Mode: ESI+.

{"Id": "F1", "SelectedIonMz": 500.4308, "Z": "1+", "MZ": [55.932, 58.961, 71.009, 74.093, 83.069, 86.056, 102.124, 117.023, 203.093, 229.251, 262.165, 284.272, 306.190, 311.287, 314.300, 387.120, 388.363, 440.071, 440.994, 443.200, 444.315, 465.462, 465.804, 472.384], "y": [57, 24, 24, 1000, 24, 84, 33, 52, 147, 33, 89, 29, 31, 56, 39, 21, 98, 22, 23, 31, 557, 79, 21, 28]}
Tentative composition C29H58NO5+. Some main peaks are unassigned, so the spectrum may be mixed. Eluted at 1323 s.

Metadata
Source: Homo sapiens
MS platform: Orbitrap Eclipse
Method: MS/MS in quadrupole linear ion trap
Material: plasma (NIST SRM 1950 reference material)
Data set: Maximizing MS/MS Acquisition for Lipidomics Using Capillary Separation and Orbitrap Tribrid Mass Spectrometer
